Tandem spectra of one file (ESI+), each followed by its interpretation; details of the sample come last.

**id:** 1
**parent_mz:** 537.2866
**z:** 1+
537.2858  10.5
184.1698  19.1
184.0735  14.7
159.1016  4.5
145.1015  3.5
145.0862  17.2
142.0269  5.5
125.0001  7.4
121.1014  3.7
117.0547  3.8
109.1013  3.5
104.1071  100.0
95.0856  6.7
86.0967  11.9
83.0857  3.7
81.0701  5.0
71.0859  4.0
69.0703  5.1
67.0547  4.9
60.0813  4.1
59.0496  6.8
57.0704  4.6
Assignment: Small ions: 145.0862 C7H13O3+, 104.1071 C5H14NO+, 95.0856 C7H11+, 86.0967 C5H12N+, 81.0701 C6H9+, 69.0703 C5H9+, 59.0496 C3H7O+. Commonly read as 104.1071 (choline), though other structures fit. RT 386 s.

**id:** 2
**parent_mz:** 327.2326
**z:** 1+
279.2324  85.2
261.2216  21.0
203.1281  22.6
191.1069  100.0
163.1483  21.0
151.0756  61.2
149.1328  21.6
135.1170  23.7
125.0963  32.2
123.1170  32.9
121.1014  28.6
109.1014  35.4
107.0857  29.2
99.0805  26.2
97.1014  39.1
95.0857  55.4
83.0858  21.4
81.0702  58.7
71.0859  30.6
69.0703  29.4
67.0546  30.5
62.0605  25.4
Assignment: Small ions: 163.1483 C12H19+, 151.0756 C9H11O2+, 149.1328 C11H17+, 125.0963 C8H13O+, 123.1170 C9H15+, 109.1014 C8H13+, 107.0857 C8H11+, 99.0805 C6H11O+, 97.1014 C7H13+, 95.0857 C7H11+, 83.0858 C6H11+, 81.0702 C6H9+, 71.0859 C5H11+, 69.0703 C5H9+, 67.0546 C5H7+, 62.0605 C2H8NO+. RT 380 s.

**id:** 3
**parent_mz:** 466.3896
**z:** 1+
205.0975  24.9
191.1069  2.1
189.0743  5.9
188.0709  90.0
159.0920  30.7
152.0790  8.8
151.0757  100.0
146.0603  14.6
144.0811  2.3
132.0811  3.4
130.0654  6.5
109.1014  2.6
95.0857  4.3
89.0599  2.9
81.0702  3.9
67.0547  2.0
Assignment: Ion C28H52NO4+, likely [M+NH4]+ of C28H48O4; structure open. RT 374 s.

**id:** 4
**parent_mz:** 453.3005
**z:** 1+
256.0970  11.2
205.1229  9.9 (C13H17O2+)
191.1069  11.2 (C12H15O2+)
177.0911  12.2 (C11H13O2+)
166.0947  7.0
165.0913  63.8 (C10H13O2+)
138.0632  12.1
137.0600  100.0 (C8H9O2+)
135.1170  11.9
133.1015  9.4
123.1170  10.3 (C9H15+)
121.1014  20.9
119.0858  9.6 (C9H11+)
109.1015  18.5 (C8H13+)
107.0857  12.1 (C8H11+)
95.0856  17.8 (C7H11+)
93.0701  16.2 (C7H9+)
85.0286  96.5 (C4H5O2+)
83.0858  7.3 (C6H11+)
81.0702  21.5 (C6H9+)
69.0703  8.3 (C5H9+)
60.0813  12.3
Assignment: Best ion formula, uncertain: C29H41O4+. RT 361 s.
Structure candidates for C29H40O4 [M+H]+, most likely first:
dihydrocelastrol, Cc1c(O)c(O)cc2c1CC=C1C2(C)CCC2(C)C3CC(C)(C(=O)O)CCC3(C)CCC12C (48%)
none of these (52%)

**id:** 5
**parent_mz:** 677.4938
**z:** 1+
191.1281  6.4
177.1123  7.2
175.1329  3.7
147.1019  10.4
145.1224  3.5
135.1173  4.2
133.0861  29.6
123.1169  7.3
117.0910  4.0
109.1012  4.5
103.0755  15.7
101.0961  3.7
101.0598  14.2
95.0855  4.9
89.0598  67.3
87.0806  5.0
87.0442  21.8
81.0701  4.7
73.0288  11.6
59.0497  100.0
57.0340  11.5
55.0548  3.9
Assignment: Small ions: 147.1019 C7H15O3+, 123.1169 C9H15+, 103.0755 C5H11O2+, 101.0598 C5H9O2+, 89.0598 C4H9O2+, 87.0442 C4H7O2+, 73.0288 C3H5O2+, 59.0497 C3H7O+, 57.0340 C3H5O+. Commonly read as 89.0598 (polyethylene glycol unit), though other structures fit. RT 427 s.

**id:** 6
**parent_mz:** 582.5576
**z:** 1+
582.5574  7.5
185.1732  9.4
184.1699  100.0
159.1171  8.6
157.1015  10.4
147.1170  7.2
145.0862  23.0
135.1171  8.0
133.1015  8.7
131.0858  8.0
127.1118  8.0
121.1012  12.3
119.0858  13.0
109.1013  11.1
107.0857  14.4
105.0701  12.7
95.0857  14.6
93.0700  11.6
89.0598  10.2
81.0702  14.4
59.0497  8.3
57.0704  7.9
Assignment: Small ions: 159.1171 C12H15+, 157.1015 C12H13+, 147.1170 C11H15+, 145.0862 C7H13O3+, 131.0858 C10H11+, 127.1118 C8H15O+, 119.0858 C9H11+, 109.1013 C8H13+, 107.0857 C8H11+, 105.0701 C8H9+, 95.0857 C7H11+, 93.0700 C7H9+, 89.0598 C4H9O2+, 81.0702 C6H9+, 59.0497 C3H7O+, 57.0704 C4H9+. Formula candidates: C35H72N3O3+ (96% of fragment height). RT 398 s.

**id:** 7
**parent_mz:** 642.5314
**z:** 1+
297.2427  38.3 (C18H33O3+)
279.2322  94.7 (C18H31O2+)
261.2216  35.2 (C18H29O+)
243.2110  23.1 (C18H27+)
165.1276  19.4 (C11H17O+)
161.1327  22.0 (C12H17+)
137.1328  19.1 (C10H17+)
135.1170  25.9
133.1014  18.0
133.0861  18.6
123.1169  36.5 (C9H15+)
121.1014  33.7
109.1013  58.7 (C8H13+)
107.0857  17.5 (C8H11+)
95.0856  87.2 (C7H11+)
93.0700  17.4 (C7H9+)
89.0599  39.2
83.0857  17.1 (C6H11+)
81.0701  100.0 (C6H9+)
69.0703  17.2 (C5H9+)
67.0547  49.3 (C5H7+)
59.0497  55.4 (C3H7O+)
Assignment: Best ion formula, uncertain: C37H72NO7+. RT 404 s.

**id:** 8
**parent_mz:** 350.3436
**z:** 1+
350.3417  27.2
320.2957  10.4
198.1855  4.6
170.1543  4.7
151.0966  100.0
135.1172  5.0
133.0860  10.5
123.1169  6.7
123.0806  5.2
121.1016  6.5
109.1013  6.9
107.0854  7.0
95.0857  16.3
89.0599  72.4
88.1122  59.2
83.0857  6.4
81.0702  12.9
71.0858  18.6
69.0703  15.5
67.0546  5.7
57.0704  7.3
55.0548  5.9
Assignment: Best ion formula, uncertain: C23H44NO+. Some main peaks are unassigned, so the spectrum may be mixed. RT 420 s.

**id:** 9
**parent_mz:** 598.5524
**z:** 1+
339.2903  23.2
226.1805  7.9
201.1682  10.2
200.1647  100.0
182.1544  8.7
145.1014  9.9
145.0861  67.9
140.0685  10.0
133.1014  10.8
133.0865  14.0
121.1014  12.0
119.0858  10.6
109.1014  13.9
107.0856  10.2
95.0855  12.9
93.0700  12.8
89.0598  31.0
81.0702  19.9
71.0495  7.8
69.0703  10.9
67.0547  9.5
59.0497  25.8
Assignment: Small ions: 145.1014 C11H13+, 145.0861 C7H13O3+, 119.0858 C9H11+, 109.1014 C8H13+, 107.0856 C8H11+, 95.0855 C7H11+, 93.0700 C7H9+, 89.0598 C4H9O2+, 81.0702 C6H9+, 71.0495 C4H7O+, 69.0703 C5H9+, 67.0547 C5H7+, 59.0497 C3H7O+. Commonly read as 89.0598 (polyethylene glycol unit), though other structures fit. RT 379 s.

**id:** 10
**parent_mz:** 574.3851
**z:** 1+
515.3123  10.1 (C25H49NaO7P+ (loss of C3H9N))
275.0896  7.6
147.1167  7.9 (C11H15+)
146.9821  11.3 (C2H5NaO4P+)
140.0685  27.5 (C5H11NNaO2+)
123.1170  8.2 (C9H15+)
121.1014  9.2
119.0856  8.0 (C9H11+)
109.1014  13.8 (C8H13+)
107.0858  9.2 (C8H11+)
104.1071  100.0 (C5H14NO+)
97.1013  7.6 (C7H13+)
95.0857  15.6 (C7H11+)
93.0700  11.0 (C7H9+)
91.0543  11.2 (C7H7+)
89.0599  15.4
86.0966  18.7 (C5H12N+)
83.0857  8.5 (C6H11+)
81.0701  12.3 (C6H9+)
73.0287  7.9 (C3H5O2+)
69.0703  9.9 (C5H9+)
67.0547  8.9 (C5H7+)
Assignment: Likely the lipid LPC 20:0 (C28H58NO7P, [M+Na]+). RT 372 s.

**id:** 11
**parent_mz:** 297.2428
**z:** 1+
279.2322  13.1 (C18H31O2+ (loss of H2O))
184.8891  40.5
161.1326  15.9 (C12H17+)
149.1327  13.4 (C11H17+)
147.1170  15.7 (C11H15+)
135.1171  14.3
133.1013  12.7
123.1171  27.4 (C9H15+)
121.1014  26.6
119.0857  13.3 (C9H11+)
116.0530  16.2
109.1014  59.5 (C8H13+)
107.0858  16.0 (C8H11+)
97.1014  16.1 (C7H13+)
95.0857  100.0 (C7H11+)
93.0700  17.2 (C7H9+)
83.0858  28.8 (C6H11+)
81.0702  95.1 (C6H9+)
69.0703  14.8 (C5H9+)
67.0546  52.6 (C5H7+)
60.0449  31.6
55.0548  15.4 (C4H7+)
Assignment: Tentatively the lipid FA 18:1;O2 (C18H34O4, [M+H-H2O]+). RT 416 s.

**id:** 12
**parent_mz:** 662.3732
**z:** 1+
237.1128  7.2 (C13H17O4+)
198.0846  9.8
197.0811  100.0 (C10H13O4+)
169.0863  6.0 (C9H13O3+)
151.0757  5.2 (C9H11O2+)
147.1171  4.8 (C11H15+)
145.1015  4.6 (C11H13+)
135.1172  6.3
133.1014  5.8
133.0862  6.3
126.0222  16.7 (C2H8NO3S+)
123.1170  8.0 (C9H15+)
121.1015  8.9
119.0856  4.7 (C9H11+)
109.1014  10.3 (C8H13+)
107.0857  7.2 (C8H11+)
95.0857  12.8 (C7H11+)
93.0700  6.3 (C7H9+)
89.0599  21.3
81.0702  9.1 (C6H9+)
67.0547  4.5 (C5H7+)
59.0497  18.8 (C3H7O+)
Assignment: Best ion formula, uncertain: C36H56NO8S+. RT 370 s.

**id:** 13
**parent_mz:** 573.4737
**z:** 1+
285.2429  47.6 (C17H33O3+)
253.2169  78.2 (C16H29O2+)
235.2061  100.0 (C16H27O+)
217.1954  83.0 (C16H25+)
161.1328  34.5 (C12H17+)
147.1169  20.3 (C11H15+)
139.1120  20.4 (C9H15O+)
135.1170  37.5
133.1014  26.8
123.1170  25.4 (C9H15+)
121.1013  46.4
111.1170  37.0 (C8H15+)
109.1014  29.4 (C8H13+)
107.0857  22.8 (C8H11+)
97.1014  59.1 (C7H13+)
97.0650  19.3 (C6H9O+)
95.0857  44.1 (C7H11+)
93.0701  21.0 (C7H9+)
83.0858  40.2 (C6H11+)
81.0701  41.5 (C6H9+)
69.0703  40.8 (C5H9+)
67.0547  21.2 (C5H7+)
Assignment: Best ion formula, uncertain: C33H65O7+. RT 360 s.

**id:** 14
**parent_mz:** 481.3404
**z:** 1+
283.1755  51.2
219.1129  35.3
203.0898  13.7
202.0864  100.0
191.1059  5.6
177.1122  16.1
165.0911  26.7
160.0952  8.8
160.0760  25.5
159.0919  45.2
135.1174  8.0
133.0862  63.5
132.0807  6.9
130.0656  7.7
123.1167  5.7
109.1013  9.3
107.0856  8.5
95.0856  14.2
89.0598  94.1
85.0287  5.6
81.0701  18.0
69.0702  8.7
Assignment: Small ions: 159.0919 C10H11N2+, 132.0807 C9H10N+, 130.0656 C9H8N+, 123.1167 C9H15+, 109.1013 C8H13+, 107.0856 C8H11+, 95.0856 C7H11+, 89.0598 C4H9O2+, 85.0287 C4H5O2+, 81.0701 C6H9+, 69.0702 C5H9+. Commonly read as 159.0919 (tryptophan immonium), 89.0598 (polyethylene glycol unit), though other structures fit. Formula candidates: C25H45N4O5+ (89% of fragment height). RT 403 s.

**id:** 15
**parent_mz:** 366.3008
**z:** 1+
348.2619  2.6
347.2586  5.1
324.2897  5.0 (C20H38NO2+ (loss of C2H2O))
307.2828  23.0
306.2796  100.0 (C20H36NO+ (loss of C2H4O2))
264.2689  5.7 (C18H34N+)
263.2015  3.9
193.1225  4.8 (C12H17O2+)
135.1168  3.4
109.1014  4.4 (C8H13+)
104.0707  10.2 (C4H10NO2+)
98.0601  3.5
97.1013  2.7
95.0856  4.8 (C7H11+)
87.0442  7.0 (C4H7O2+)
86.0603  4.6 (C4H8NO+)
83.0857  2.9
81.0702  4.8 (C6H9+)
69.0703  5.6 (C5H9+)
67.0547  4.1 (C5H7+)
62.0606  10.9 (C2H8NO+)
59.0609  3.2
Assignment: Ion C22H40NO3+, likely [M+H]+ of C22H39NO3; structure open. Class: Fatty Acyls. RT 376 s.
Structure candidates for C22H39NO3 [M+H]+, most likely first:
CCCCCC=CCC=CCCCCCCCC(=O)NCCOC(C)=O (in silico) (22%)
none of these (78%)

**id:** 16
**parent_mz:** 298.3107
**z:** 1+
298.3107  100.0 (C19H40NO+ precursor)
283.1750  1.9
229.2356  2.5
228.2325  14.0 (C14H30NO+ (loss of C5H10))
184.8891  18.4
158.1536  1.9 (C9H20NO+)
133.0858  2.2
121.1013  2.4
109.1013  2.6 (C8H13+)
100.0757  3.6 (C5H10NO+)
97.1013  2.9 (C7H13+)
95.0856  4.5 (C7H11+)
89.0599  3.0
88.1123  1.9 (C5H14N+)
88.0759  2.4 (C4H10NO+)
85.1014  3.2 (C6H13+)
83.0856  3.9 (C6H11+)
81.0701  3.1 (C6H9+)
71.0858  3.4 (C5H11+)
69.0702  3.4 (C5H9+)
60.0449  17.9 (C2H6NO+)
57.0704  7.0 (C4H9+)
Assignment: Ion C19H40NO+, likely [M+H]+ of C19H39NO; structure open. RT 405 s.

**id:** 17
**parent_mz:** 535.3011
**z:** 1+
535.2999  16.3 (C24H49NaO9P+ precursor)
342.3079  11.4
341.3055  38.5 (C21H41O3+)
219.1749  19.4 (C15H23O+)
195.0031  100.0 (C3H9NaO6P+)
176.9926  44.1 (C3H7NaO5P+)
142.0266  21.1 (C6H6O4+•)
123.1170  9.4 (C9H15+)
121.1014  17.7
117.0549  44.5 (C5H9O3+)
109.1013  14.8 (C8H13+)
107.0856  12.5 (C8H11+)
104.1070  9.3
97.1014  10.4 (C7H13+)
95.0856  23.9 (C7H11+)
93.0701  11.0 (C7H9+)
83.0858  16.1 (C6H11+)
81.0701  25.8 (C6H9+)
71.0858  13.6 (C5H11+)
69.0703  15.2 (C5H9+)
67.0547  16.6 (C5H7+)
57.0704  24.3 (C4H9+)
Assignment: Likely the lipid LPG 18:0 (C24H49O9P, [M+Na]+). RT 365 s.

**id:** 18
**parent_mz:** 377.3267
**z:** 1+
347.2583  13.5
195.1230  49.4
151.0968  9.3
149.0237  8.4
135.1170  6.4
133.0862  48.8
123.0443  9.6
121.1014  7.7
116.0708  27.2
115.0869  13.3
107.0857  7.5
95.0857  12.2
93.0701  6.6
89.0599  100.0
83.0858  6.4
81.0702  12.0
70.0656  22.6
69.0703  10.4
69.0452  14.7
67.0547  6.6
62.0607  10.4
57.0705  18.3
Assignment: Small ions: 151.0968 C6H15O4+, 123.0443 C7H7O2+, 116.0708 C5H10NO2+, 115.0869 C5H11N2O+, 107.0857 C8H11+, 95.0857 C7H11+, 93.0701 C7H9+, 89.0599 C4H9O2+, 83.0858 C6H11+, 81.0702 C6H9+, 70.0656 C4H8N+, 69.0703 C5H9+, 69.0452 C3H5N2+, 67.0547 C5H7+. Commonly read as 89.0599 (polyethylene glycol unit), 70.0656 (proline immonium), though other structures fit. RT 371 s.

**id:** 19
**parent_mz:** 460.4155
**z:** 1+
460.4156  37.6 (C30H54NO2+ precursor)
443.3890  7.8 (C30H51O2+ (loss of NH3))
425.3787  6.8 (C30H49O+ (loss of H2O + NH3))
196.0970  66.2
179.0705  57.4
173.0964  9.7 (C12H13O+)
165.0912  12.6 (C10H13O2+)
149.1325  6.7 (C11H17+)
147.0442  7.1 (C9H7O2+)
137.0794  6.0
137.0600  29.4 (C8H9O2+)
136.0759  100.0 (C8H10NO+)
135.1169  6.6
121.1013  7.2
119.0494  9.1 (C8H7O+)
109.1013  8.9 (C8H13+)
107.0856  8.5 (C8H11+)
95.0857  16.9 (C7H11+)
83.0858  7.0 (C6H11+)
81.0701  13.0 (C6H9+)
69.0703  7.8 (C5H9+)
57.0704  7.6 (C4H9+)
Assignment: Best ion formula, uncertain: C30H54NO2+. The call may need more than this one scan. RT 398 s.
Structure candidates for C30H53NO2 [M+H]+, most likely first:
CCCCCCCCCCCCCCCCCCCCCC1NCCc2cc(O)c(O)cc21 (in silico) (12%)
none of these (88%)

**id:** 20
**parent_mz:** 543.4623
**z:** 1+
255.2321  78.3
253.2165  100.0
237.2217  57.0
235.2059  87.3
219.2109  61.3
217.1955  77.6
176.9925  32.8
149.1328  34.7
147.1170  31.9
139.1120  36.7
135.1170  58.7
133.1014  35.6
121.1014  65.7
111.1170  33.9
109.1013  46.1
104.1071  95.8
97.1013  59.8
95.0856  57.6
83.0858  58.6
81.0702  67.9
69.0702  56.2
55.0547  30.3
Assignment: Small ions: 149.1328 C11H17+, 147.1170 C11H15+, 139.1120 C9H15O+, 111.1170 C8H15+, 109.1013 C8H13+, 104.1071 C5H14NO+, 97.1013 C7H13+, 95.0856 C7H11+, 83.0858 C6H11+, 81.0702 C6H9+, 69.0702 C5H9+, 55.0547 C4H7+. Commonly read as 104.1071 (choline), though other structures fit. RT 390 s.

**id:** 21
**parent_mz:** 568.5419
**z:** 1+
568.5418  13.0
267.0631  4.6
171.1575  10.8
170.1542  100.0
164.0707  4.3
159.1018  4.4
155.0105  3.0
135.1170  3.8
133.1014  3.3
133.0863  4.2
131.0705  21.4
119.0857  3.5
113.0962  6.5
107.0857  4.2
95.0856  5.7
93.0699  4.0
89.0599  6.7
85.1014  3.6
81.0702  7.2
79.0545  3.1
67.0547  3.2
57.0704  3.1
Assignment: Small ions: 170.1542 C10H20NO+, 131.0705 C6H11O3+, 113.0962 C7H13O+, 95.0856 C7H11+, 89.0599 C4H9O2+, 81.0702 C6H9+. Formula candidates: C34H70N3O3+ (90% of fragment height). RT 384 s.

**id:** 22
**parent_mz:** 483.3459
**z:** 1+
483.3450  58.5 (C29H48NaO4+ precursor)
437.2650  9.1
283.1753  26.7
219.1747  47.9 (C15H23O+)
177.1125  16.3
147.1171  8.0 (C11H15+)
133.0862  67.4
125.0963  6.8 (C8H13O+)
123.1169  7.6 (C9H15+)
111.1170  6.5 (C8H15+)
109.1014  13.2 (C8H13+)
104.9925  10.9
97.1013  19.5 (C7H13+)
97.0648  6.9 (C6H9O+)
95.0858  10.6 (C7H11+)
89.0599  100.0
85.0286  11.0 (C4H5O2+)
83.0859  7.4 (C6H11+)
81.0702  18.6 (C6H9+)
69.0703  10.6 (C5H9+)
57.0705  9.1 (C4H9+)
55.0548  7.6 (C4H7+)
Assignment: Best ion formula, uncertain: C29H48NaO4+. Class: Prenol lipids. This ion alone may not settle the call. RT 413 s.

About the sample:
Source: Mus musculus
Instrument: Q Exactive
This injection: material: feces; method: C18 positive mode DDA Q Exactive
Project: Maternal Infant Mouse Antibiotics
MassIVE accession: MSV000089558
